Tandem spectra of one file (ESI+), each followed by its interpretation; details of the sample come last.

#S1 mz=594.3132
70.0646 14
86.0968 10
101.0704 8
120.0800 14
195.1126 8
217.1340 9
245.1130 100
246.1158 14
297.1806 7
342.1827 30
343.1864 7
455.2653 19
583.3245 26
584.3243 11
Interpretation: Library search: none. No formula scored well. Low-mass fragments fit 120.0800 C8H10N+, 101.0704 C4H9N2O+, 86.0968 C5H12N+, 70.0646 C4H8N+. Retention 4.1 min.

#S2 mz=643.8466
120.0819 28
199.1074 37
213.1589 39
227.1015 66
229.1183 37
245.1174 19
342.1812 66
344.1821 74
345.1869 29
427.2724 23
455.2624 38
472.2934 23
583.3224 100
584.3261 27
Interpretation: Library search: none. No formula scored well. Retention 4.2 min.

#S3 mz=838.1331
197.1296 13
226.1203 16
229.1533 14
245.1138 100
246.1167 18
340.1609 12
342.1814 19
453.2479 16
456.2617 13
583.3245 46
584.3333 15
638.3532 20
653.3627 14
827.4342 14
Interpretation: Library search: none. No formula scored well. Retention 4.2 min.

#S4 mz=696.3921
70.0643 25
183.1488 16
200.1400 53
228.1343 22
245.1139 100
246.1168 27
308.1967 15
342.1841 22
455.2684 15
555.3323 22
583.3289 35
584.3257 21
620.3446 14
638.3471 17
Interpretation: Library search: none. No formula scored well. Low-mass fragments fit 70.0643 C4H8N+. Possible markers: 70.0643 (proline immonium). Retention 4.2 min.

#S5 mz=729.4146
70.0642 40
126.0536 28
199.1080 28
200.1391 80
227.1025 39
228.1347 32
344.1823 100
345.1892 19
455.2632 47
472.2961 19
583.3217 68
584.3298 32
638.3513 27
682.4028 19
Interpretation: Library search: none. No formula scored well. Mass differences fit C3H9NO2 to 638.3513. Low-mass fragments fit 70.0642 C4H8N+. Possible markers: 70.0642 (proline immonium). Retention 4.2 min.

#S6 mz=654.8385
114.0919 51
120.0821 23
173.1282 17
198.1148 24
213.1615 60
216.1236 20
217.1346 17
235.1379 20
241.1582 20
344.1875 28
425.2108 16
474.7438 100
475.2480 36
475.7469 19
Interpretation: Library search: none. No formula scored well. Low-mass fragments fit 173.1282 C8H17N2O2+, 114.0919 C6H12NO+. Retention 4.3 min.

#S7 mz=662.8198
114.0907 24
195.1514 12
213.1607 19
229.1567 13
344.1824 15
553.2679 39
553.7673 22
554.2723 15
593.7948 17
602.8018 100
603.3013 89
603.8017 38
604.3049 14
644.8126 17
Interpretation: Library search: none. No formula scored well. Retention 4.4 min.

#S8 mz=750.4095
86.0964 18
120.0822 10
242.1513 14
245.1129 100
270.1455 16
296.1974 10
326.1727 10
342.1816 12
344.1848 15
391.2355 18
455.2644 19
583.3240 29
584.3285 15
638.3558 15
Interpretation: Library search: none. No formula scored well. Low-mass fragments fit 86.0964 C5H12N+. Possible markers: 86.0964 (leucine or isoleucine immonium). Retention 4.4 min.

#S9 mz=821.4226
185.0891 18
211.1450 11
244.1357 14
263.1397 14 = C14H19N2O3+
337.2275 10 = C22H29N2O+
338.2315 11 = C19H32NO4+
344.1853 25
365.2192 12
429.2161 20 = C27H29N2O3+
457.2141 31 = C17H29N8O7+
577.3000 19
793.4232 26 = C40H57N8O9+ (CO lost)
794.4334 25
821.4184 100 = C41H57N8O10+ (precursor)
Interpretation: Ion C41H57N8O10+, likely [M+H]+ of C41H56N8O10; structure open. A better scan would help confirm this. Confidence 0.72. Retention 4.4 min.

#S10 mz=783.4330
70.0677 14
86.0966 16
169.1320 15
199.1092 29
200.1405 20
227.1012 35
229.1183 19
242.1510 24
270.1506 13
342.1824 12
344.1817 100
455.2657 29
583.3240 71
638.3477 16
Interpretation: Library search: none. No formula scored well. Low-mass fragments fit 86.0966 C5H12N+. Possible markers: 86.0966 (leucine or isoleucine immonium). Retention 4.5 min.

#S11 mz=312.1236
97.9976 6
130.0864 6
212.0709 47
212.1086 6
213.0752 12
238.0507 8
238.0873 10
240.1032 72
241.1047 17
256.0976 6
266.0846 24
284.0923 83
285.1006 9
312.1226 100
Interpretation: Composition C18H18NO4+; not identified further. A better scan would help confirm this. Retention 4.5 min.

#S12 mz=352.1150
77.0375 2 = C6H5+
86.0955 5 = C5H12N+
138.0202 2
209.0455 2
245.1125 2
262.1139 2
307.0662 2
312.1220 5 = C18H18NO4+ (HNaO lost)
324.0876 3
329.1097 2
334.1053 42 = C18H17NNaO4+ (H2O lost)
335.1083 6
350.0955 5
352.1156 100 = C18H19NNaO5+ (precursor)
Interpretation: Ion formula probably C18H19NNaO5+. Confidence 0.53. Retention 4.5 min.

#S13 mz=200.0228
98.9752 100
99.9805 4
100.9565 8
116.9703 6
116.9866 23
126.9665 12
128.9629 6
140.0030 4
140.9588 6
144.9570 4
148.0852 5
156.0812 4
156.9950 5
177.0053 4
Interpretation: Likely inorganic or metal-containing ion. Confidence 0.80. Retention 4.6 min.

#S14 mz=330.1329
70.0645 6 = C4H8N+
71.0681 7
165.0917 7
198.1017 6
219.0734 7
226.8874 7
239.0283 6
282.0776 58
283.0748 25
284.0908 100 = C16H14NO4+ (C2H6O lost)
285.0905 12
286.1041 9
301.0866 8
312.1270 7
Interpretation: Ion C18H20NO5+, likely [M+H]+ of C18H19NO5; structure open. Confidence 0.74. Retention 4.6 min.

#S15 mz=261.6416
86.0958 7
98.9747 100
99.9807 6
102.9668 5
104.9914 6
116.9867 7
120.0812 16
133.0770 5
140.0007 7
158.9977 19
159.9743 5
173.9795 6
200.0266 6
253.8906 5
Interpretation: Likely inorganic or metal-containing ion. Confidence 0.80. Retention 4.8 min.

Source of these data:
MS platform: impact
Setting: static 24-well plate, 37 C
Run type: medium control
Time: 72 h
Medium: LB
Project: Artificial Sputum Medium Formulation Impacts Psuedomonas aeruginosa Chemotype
